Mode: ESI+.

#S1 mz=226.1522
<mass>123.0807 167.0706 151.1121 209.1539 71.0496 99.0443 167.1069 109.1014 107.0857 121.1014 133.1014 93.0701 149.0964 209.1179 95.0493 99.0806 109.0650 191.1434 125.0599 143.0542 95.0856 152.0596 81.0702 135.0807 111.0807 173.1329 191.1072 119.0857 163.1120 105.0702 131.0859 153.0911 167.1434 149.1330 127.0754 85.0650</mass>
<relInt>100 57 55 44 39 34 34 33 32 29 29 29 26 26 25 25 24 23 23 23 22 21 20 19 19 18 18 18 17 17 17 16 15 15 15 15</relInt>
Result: Best ion formula, uncertain: C13H21O3+. What was isolated is the M+1 isotope of that ion. Retention 1.9 min.

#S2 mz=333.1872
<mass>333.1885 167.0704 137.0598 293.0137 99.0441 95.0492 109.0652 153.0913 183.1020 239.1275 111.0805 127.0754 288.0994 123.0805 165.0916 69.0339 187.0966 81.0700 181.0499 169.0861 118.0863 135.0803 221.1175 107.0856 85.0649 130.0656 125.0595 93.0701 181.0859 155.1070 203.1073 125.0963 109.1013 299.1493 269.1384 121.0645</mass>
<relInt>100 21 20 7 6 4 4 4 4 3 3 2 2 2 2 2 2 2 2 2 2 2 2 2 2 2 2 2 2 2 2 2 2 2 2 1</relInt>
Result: Best ion formula, uncertain: C14H30NaO7+. This ion alone may not settle the call. Retention 2.2 min.
Assigned peaks: 333.1885 = C14H30NaO7+ precursor; 183.1020 = C10H15O3+; 181.0859 = C10H13O3+; 169.0861 = C9H13O3+; 167.0704 = C9H11O3+; 165.0916 = C10H13O2+; 155.1070 = C9H15O2+; 153.0913 = C9H13O2+; 137.0598 = C8H9O2+; 135.0803 = C9H11O+; 127.0754 = C7H11O2+; 125.0595 = C7H9O2+; 121.0645 = C8H9O+; 111.0805 = C7H11O+; 109.1013 = C8H13+; 109.0652 = C7H9O+; 107.0856 = C8H11+; 99.0441 = C5H7O2+; 95.0492 = C6H7O+; 93.0701 = C7H9+; 85.0649 = C5H9O+; 81.0700 = C6H9+; 69.0339 = C4H5O+

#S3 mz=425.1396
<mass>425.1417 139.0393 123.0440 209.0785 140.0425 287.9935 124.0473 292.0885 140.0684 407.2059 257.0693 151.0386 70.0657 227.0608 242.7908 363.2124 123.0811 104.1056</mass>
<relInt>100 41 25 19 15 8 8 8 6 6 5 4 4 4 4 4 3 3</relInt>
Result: By mass alone: 139.0393 C7H7O3+, 70.0657 C4H8N+. No formula scored well. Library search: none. Retention 1.9 min.

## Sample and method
Organism or sample type: Homo sapiens
Acquired on: Q Exactive
Extract: ethanol-water (9:1)
Material: vagina
Method: C18 positive ESI, Q Exactive
Clinical group: healthy
Data set: Amerindians UrbanizationGradient
